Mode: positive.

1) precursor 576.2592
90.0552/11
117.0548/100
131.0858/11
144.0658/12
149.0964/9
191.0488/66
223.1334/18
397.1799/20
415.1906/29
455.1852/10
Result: By mass alone: 149.0964 C10H13O+, 144.0658 C6H10NO3+, 131.0858 C10H11+, 117.0548 C5H9O3+, 90.0552 C3H8NO2+. tR 336 s.

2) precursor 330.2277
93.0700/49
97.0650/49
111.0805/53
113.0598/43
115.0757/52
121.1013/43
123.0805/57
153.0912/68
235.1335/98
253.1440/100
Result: Tentative composition C17H32NO5+. (p = 0.86). tR 455 s.
Peak assignments: 253.1440 = C14H21O4+ (C3H11NO lost) | 235.1335 = C14H19O3+ (C3H13NO2 lost) | 153.0912 = C9H13O2+ | 115.0757 = C6H11O2+ | 113.0598 = C6H9O2+ | 111.0805 = C7H11O+ | 97.0650 = C6H9O+ | 93.0700 = C7H9+

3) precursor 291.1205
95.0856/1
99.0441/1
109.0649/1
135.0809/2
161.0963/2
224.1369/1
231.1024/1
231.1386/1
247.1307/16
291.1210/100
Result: Tentative composition C14H20NaO5+. (p = 0.81). tR 393 s.
Peak assignments: 291.1210 = C14H20NaO5+ precursor | 247.1307 = C13H20NaO3+ (CO2 lost) | 231.1024 = C14H15O3+ (H5NaO2 lost) | 161.0963 = C11H13O+ | 135.0809 = C9H11O+ | 109.0649 = C7H9O+ | 99.0441 = C5H7O2+ | 95.0856 = C7H11+

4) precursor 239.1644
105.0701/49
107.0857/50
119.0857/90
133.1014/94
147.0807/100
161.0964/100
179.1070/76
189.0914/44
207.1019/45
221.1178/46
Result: Likely formula C14H22O3 ([M+H]+, ion C14H23O3+). (p = 0.83). tR 409 s.
Peak assignments: 179.1070 = C11H15O2+ (C3H8O lost) | 161.0964 = C11H13O+ (C3H10O2 lost) | 119.0857 = C9H11+ | 107.0857 = C8H11+ | 105.0701 = C8H9+

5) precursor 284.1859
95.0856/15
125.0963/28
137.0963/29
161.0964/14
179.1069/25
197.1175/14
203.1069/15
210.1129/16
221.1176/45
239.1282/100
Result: Likely formula C15H22O4 ([M+NH4]+, ion C15H26NO4+). A better scan would help confirm this. (p = 0.92). tR 365 s.
Peak assignments: 239.1282 = C13H19O4+ (C2H7N lost) | 221.1176 = C13H17O3+ (C2H9NO lost) | 210.1129 = C11H16NO3+ (C4H10O lost) | 203.1069 = C13H15O2+ (C2H11NO2 lost) | 197.1175 = C11H17O3+ (C4H9NO lost) | 179.1069 = C11H15O2+ | 137.0963 = C9H13O+ | 125.0963 = C8H13O+ | 95.0856 = C7H11+

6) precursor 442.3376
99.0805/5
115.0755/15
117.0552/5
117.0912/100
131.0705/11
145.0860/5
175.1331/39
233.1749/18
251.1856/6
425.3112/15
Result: Likely PPG (7), CC(O)COC(C)COC(C)COC(C)COC(C)COC(C)COC(C)CO (C21H44O8, [M+NH4]+). Class: Organooxygen compounds. (p = 0.72). tR 419 s.
Peak assignments: 425.3112 = C21H45O8+ (NH3 lost) | 251.1856 = C12H27O5+ | 233.1749 = C12H25O4+ | 175.1331 = C9H19O3+ | 145.0860 = C7H13O3+ | 131.0705 = C6H11O3+ | 117.0912 = C6H13O2+ | 117.0552 = C5H9O3+ | 115.0755 = C6H11O2+ | 99.0805 = C6H11O+
Structure candidates for C21H44O8 [M+NH4]+, most likely first: PPG (7), CC(O)COC(C)COC(C)COC(C)COC(C)COC(C)COC(C)CO, p=0.72 | CC(O)COCC(C)OCC(C)OCC(C)OCC(C)OCC(C)OCC(C)O, p=0.04 | none of these, p=0.24

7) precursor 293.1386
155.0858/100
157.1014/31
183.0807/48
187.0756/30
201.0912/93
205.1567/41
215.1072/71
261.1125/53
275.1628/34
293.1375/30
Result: Likely formula C16H20O5 ([M+H]+, ion C16H21O5+). (p = 0.74). tR 462 s.
Peak assignments: 293.1375 = C16H21O5+ precursor | 261.1125 = C15H17O4+ (CH4O lost) | 215.1072 = C14H15O2+ (C2H6O3 lost) | 201.0912 = C13H13O2+ (C3H8O3 lost) | 187.0756 = C12H11O2+ | 183.0807 = C13H11O+ | 157.1014 = C12H13+ | 155.0858 = C12H11+
Structure candidates for C16H20O5 [M+H]+, most likely first: COC(=O)C1C2CC34CC5C(CC3(CC21)O4)C5C(=O)OC, p=0.17 | COC(=O)C1(C(=O)OC)CC2C(=C(C)C)C3C=CC2(C1)O3, p=0.06 | COCC12C3CC=C(C)C1CC(=O)OC2C(OC)=CC3=O, p=0.05 | C=C(C)C1=CC(C(=O)OC)(C(=O)OC)C2CC(O)C=CC12, p=0.04 | none of these, p=0.68

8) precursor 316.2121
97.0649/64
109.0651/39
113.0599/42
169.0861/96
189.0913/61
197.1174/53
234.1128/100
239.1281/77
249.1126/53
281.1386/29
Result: Likely formula C16H26O5 ([M+NH4]+, ion C16H30NO5+). (p = 0.77). tR 384 s.
Peak assignments: 239.1281 = C13H19O4+ (C3H11NO lost) | 197.1174 = C11H17O3+ | 169.0861 = C9H13O3+ | 113.0599 = C6H9O2+ | 109.0651 = C7H9O+ | 97.0649 = C6H9O+

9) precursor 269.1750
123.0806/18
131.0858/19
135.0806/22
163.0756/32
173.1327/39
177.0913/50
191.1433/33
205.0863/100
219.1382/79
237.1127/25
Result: Likely formula C15H24O4 ([M+H]+, ion C15H25O4+). (p = 0.85). tR 452 s.
Peak assignments: 219.1382 = C14H19O2+ (CH6O2 lost) | 191.1433 = C13H19O+ (C2H6O3 lost) | 173.1327 = C13H17+ (C2H8O4 lost) | 135.0806 = C9H11O+ | 131.0858 = C10H11+

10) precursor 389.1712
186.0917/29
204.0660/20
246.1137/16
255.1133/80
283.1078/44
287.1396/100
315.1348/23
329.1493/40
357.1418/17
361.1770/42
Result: Likely formula C20H24N2O6 ([M+H]+, ion C20H25N2O6+). (p = 0.86). tR 386 s.
Peak assignments: 361.1770 = C19H25N2O5+ (CO lost) | 329.1493 = C18H21N2O4+ (C2H4O2 lost) | 315.1348 = C17H19N2O4+ (C3H6O2 lost) | 287.1396 = C16H19N2O3+ | 283.1078 = C16H15N2O3+ | 255.1133 = C15H15N2O2+ | 246.1137 = C14H16NO3+ | 204.0660 = C11H10NO3+ | 186.0917 = C12H12NO+

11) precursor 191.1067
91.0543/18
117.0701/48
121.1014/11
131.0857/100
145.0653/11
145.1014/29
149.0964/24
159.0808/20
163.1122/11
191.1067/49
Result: Ion formula C12H15O2+; adduct and structure open. A better scan would help confirm this. (p = 0.98). tR 399 s.
Peak assignments: 191.1067 = C12H15O2+ precursor | 163.1122 = C11H15O+ (CO lost) | 159.0808 = C11H11O+ (CH4O lost) | 149.0964 = C10H13O+ (C2H2O lost) | 145.1014 = C11H13+ (CH2O2 lost) | 145.0653 = C10H9O+ (C2H6O lost) | 131.0857 = C10H11+ (C2H4O2 lost) | 117.0701 = C9H9+ (C3H6O2 lost) | 91.0543 = C7H7+

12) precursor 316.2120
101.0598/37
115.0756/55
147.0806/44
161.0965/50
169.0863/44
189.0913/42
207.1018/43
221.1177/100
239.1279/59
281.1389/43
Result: Likely formula C16H26O5 ([M+NH4]+, ion C16H30NO5+). (p = 0.78). tR 343 s.
Peak assignments: 239.1279 = C13H19O4+ (C3H11NO lost) | 221.1177 = C13H17O3+ (C3H13NO2 lost) | 169.0863 = C9H13O3+ | 161.0965 = C11H13O+ | 147.0806 = C10H11O+ | 115.0756 = C6H11O2+ | 101.0598 = C5H9O2+

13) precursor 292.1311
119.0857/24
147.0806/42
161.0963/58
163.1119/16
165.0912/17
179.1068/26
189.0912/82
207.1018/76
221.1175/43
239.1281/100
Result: Formula candidates: C12H23NO5P+ (96% of fragment height). By mass alone: 165.0912 C10H13O2+, 163.1119 C11H15O+, 119.0857 C9H11+. tR 430 s.

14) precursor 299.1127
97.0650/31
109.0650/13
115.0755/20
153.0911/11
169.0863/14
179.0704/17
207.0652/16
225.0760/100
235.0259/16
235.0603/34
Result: Tentative composition C14H19O7+. (p = 0.88). tR 383 s.
Peak assignments: 235.0603 = C12H11O5+ (C2H8O2 lost) | 225.0760 = C11H13O5+ (C3H6O2 lost) | 207.0652 = C11H11O4+ (C3H8O3 lost) | 179.0704 = C10H11O3+ | 169.0863 = C9H13O3+ | 153.0911 = C9H13O2+ | 115.0755 = C6H11O2+ | 109.0650 = C7H9O+ | 97.0650 = C6H9O+

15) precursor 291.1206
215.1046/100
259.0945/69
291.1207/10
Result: Likely formula C14H20O5 ([M+Na]+, ion C14H20NaO5+). (p = 0.75). tR 417 s.
Peak assignments: 291.1207 = C14H20NaO5+ precursor | 259.0945 = C13H16NaO4+ (CH4O lost) | 215.1046 = C12H16NaO2+ (C2H4O3 lost)

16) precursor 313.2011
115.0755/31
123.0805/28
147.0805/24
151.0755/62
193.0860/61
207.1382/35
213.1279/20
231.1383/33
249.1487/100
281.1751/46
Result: Likely formula C17H28O5 ([M+H]+, ion C17H29O5+). (p = 0.83). tR 428 s.
Peak assignments: 281.1751 = C16H25O4+ (CH4O lost) | 249.1487 = C15H21O3+ (C2H8O2 lost) | 231.1383 = C15H19O2+ (C2H10O3 lost) | 213.1279 = C15H17O+ | 207.1382 = C13H19O2+ | 151.0755 = C9H11O2+ | 147.0805 = C10H11O+ | 115.0755 = C6H11O2+
Structure candidates for C17H28O5 [M+H]+, most likely first: Arteether, CCOC1OC2OC3(C)CCC4C(C)CCC(C1C)C24OO3, p=0.11 | methyl 9-(2-methoxy-3,4-dimethyl-5-oxofuran-2-yl)nonanoate, COC(=O)CCCCCCCCC1(OC)OC(=O)C(C)=C1C, p=0.10 | none of these, p=0.79

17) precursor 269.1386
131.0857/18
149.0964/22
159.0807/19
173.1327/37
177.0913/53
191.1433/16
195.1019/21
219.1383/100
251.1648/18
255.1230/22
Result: Ion formula C14H21O5+; adduct and structure open. (p = 0.91). tR 438 s.
Peak assignments: 255.1230 = C13H19O5+ (CH2 lost) | 195.1019 = C11H15O3+ (C3H6O2 lost) | 191.1433 = C13H19O+ (CH2O4 lost) | 177.0913 = C11H13O2+ (C3H8O3 lost) | 173.1327 = C13H17+ (CH4O5 lost) | 159.0807 = C11H11O+ | 149.0964 = C10H13O+ | 131.0857 = C10H11+

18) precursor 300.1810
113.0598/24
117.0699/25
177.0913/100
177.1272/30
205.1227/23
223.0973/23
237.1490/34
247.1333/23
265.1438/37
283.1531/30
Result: Likely formula C15H22O5 ([M+NH4]+, ion C15H26NO5+). (p = 0.96). tR 371 s.
Peak assignments: 265.1438 = C15H21O4+ (H2O + NH3 lost) | 247.1333 = C15H19O3+ (2 H2O + NH3 lost) | 237.1490 = C14H21O3+ (CH5NO2 lost) | 223.0973 = C12H15O4+ (C3H11NO lost) | 205.1227 = C13H17O2+ (C2H9NO3 lost) | 177.1272 = C12H17O+ | 117.0699 = C9H9+ | 113.0598 = C6H9O2+

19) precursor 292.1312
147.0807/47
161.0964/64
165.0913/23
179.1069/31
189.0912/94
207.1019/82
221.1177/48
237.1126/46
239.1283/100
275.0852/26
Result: Formula candidates: C12H23NO5P+ (92% of fragment height). The first would be C12H22NO5P as [M+H]+. Assuming C12H23NO5P+: fragments: 189.0912 C12H13O2+, 179.1069 C11H15O2+, 165.0913 C10H13O2+, 161.0964 C11H13O+, 147.0807 C10H11O+. tR 436 s.

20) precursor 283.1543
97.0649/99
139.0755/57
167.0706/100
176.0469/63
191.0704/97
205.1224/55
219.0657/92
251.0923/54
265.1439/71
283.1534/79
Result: Likely formula C15H22O5 ([M+H]+, ion C15H23O5+). (p = 0.84). tR 377 s.
Peak assignments: 283.1534 = C15H23O5+ precursor | 265.1439 = C15H21O4+ (H2O lost) | 205.1224 = C13H17O2+ (C2H6O3 lost) | 167.0706 = C9H11O3+ | 139.0755 = C8H11O2+ | 97.0649 = C6H9O+
Structure candidates for C15H22O5 [M+H]+, most likely first: artemisinin, CC1CCC2C(C)C(=O)OC3OC4(C)CCC1C32OO4, p=0.16 | Mitibetaimol E, CC1(C)C=CC(=O)C2(C)OC2C(O)CC2(C)OC2C1O, p=0.08 | COC12OOC(C)(C)C=C1C(=O)C(C)(C)C(=O)C2(C)C, p=0.06 | COC(=O)CC12C=CC3(OO1)C(C)(C)CCCC3(C)O2, p=0.04 | none of these, p=0.66

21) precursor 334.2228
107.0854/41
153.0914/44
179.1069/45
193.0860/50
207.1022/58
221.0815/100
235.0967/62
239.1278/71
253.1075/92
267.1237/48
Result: Tentative composition C16H32NO6+. Another ion of the same compound would help confirm this. (p = 0.63). tR 373 s.
Peak assignments: 239.1278 = C13H19O4+ (C3H13NO2 lost) | 179.1069 = C11H15O2+ | 153.0914 = C9H13O2+ | 107.0854 = C8H11+

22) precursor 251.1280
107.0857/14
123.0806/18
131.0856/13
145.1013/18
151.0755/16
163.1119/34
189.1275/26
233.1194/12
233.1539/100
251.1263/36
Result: Ion formula C14H19O4+; adduct and structure open. Another ion of the same compound would help confirm this. (p = 0.97). tR 420 s.
Peak assignments: 251.1263 = C14H19O4+ precursor | 189.1275 = C13H17O+ (CH2O3 lost) | 163.1119 = C11H15O+ (C3H4O3 lost) | 151.0755 = C9H11O2+ | 145.1013 = C11H13+ | 131.0856 = C10H11+ | 107.0857 = C8H11+

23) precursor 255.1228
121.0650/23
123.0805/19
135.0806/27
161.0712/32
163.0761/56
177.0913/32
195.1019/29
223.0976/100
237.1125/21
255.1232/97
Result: Likely formula C13H18O5 ([M+H]+, ion C13H19O5+). (p = 0.86). tR 332 s.
Peak assignments: 255.1232 = C13H19O5+ precursor | 237.1125 = C13H17O4+ (H2O lost) | 223.0976 = C12H15O4+ (CH4O lost) | 195.1019 = C11H15O3+ (C2H4O2 lost) | 177.0913 = C11H13O2+ (C2H6O3 lost) | 163.0761 = C10H11O2+ (C3H8O3 lost) | 135.0806 = C9H11O+ | 121.0650 = C8H9O+

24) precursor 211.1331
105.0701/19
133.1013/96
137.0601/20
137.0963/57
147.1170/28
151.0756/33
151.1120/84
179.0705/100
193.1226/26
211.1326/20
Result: Ion formula C12H19O3+; adduct and structure open. (p = 1.00). tR 439 s.
Peak assignments: 211.1326 = C12H19O3+ precursor | 193.1226 = C12H17O2+ (H2O lost) | 151.1120 = C10H15O+ (C2H4O2 lost) | 151.0756 = C9H11O2+ (C3H8O lost) | 147.1170 = C11H15+ (CH2O2 + H2O lost) | 137.0963 = C9H13O+ (C3H6O2 lost) | 137.0601 = C8H9O2+ (C4H10O lost) | 105.0701 = C8H9+

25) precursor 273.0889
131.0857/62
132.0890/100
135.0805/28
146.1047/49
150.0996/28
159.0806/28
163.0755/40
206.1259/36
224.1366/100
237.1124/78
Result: Tentative composition C13H18ClO4+. A better scan would help confirm this. Much of the strong signal is not assigned to this ion. tR 436 s.

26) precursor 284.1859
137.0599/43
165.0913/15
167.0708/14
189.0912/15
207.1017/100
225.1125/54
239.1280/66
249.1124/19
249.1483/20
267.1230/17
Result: Likely formula C15H22O4 ([M+NH4]+, ion C15H26NO4+). (p = 0.74). tR 358 s.
Peak assignments: 249.1483 = C15H21O3+ (H2O + NH3 lost) | 239.1280 = C13H19O4+ (C2H7N lost) | 225.1125 = C12H17O4+ (C3H9N lost) | 207.1017 = C12H15O3+ (C3H11NO lost) | 189.0912 = C12H13O2+ (C3H13NO2 lost) | 167.0708 = C9H11O3+ | 165.0913 = C10H13O2+ | 137.0599 = C8H9O2+

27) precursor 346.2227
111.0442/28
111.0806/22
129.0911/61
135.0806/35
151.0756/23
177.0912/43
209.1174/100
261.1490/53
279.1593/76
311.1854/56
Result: Likely formula C17H28O6 ([M+NH4]+, ion C17H32NO6+). (p = 0.98). tR 423 s.
Peak assignments: 311.1854 = C17H27O5+ (H2O + NH3 lost) | 279.1593 = C16H23O4+ (CH9NO2 lost) | 261.1490 = C16H21O3+ (CH11NO3 lost) | 177.0912 = C11H13O2+ | 151.0756 = C9H11O2+ | 135.0806 = C9H11O+ | 129.0911 = C7H13O2+ | 111.0806 = C7H11O+ | 111.0442 = C6H7O2+

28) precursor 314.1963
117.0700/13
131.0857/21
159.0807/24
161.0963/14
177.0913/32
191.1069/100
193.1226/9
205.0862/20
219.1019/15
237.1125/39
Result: Likely formula C16H24O5 ([M+NH4]+, ion C16H28NO5+). Much of the strong signal is not assigned to this ion. tR 417 s.

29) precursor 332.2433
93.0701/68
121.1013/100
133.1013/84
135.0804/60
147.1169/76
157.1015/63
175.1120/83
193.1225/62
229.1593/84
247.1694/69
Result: Tentative composition C17H34NO5+. Another ion of the same compound would help confirm this. (p = 0.75). tR 425 s.
Peak assignments: 247.1694 = C16H23O2+ (CH11NO3 lost) | 229.1593 = C16H21O+ | 175.1120 = C12H15O+ | 157.1015 = C12H13+ | 147.1169 = C11H15+ | 135.0804 = C9H11O+ | 93.0701 = C7H9+

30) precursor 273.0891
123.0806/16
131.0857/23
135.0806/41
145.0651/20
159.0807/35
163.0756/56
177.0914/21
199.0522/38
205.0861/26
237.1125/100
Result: Likely formula C13H17ClO4 ([M+H]+, ion C13H18ClO4+). (p = 0.80). tR 455 s.
Peak assignments: 237.1125 = C13H17O4+ (HCl lost) | 205.0861 = C12H13O3+ (CH5ClO lost) | 199.0522 = C10H12ClO2+ (C3H6O2 lost) | 177.0914 = C11H13O2+ (C2H5ClO2 lost) | 163.0756 = C10H11O2+ | 159.0807 = C11H11O+ | 145.0651 = C10H9O+ | 135.0806 = C9H11O+ | 131.0857 = C10H11+

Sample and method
Sample origin: Pseudo-nitzschia cuspidata
MS platform: Q Exactive
Method: Q Exactive
Treatment: jasmonic acid
Data set: 220420 PcuspJA EnvMetabOrbi
Tags: Ocean
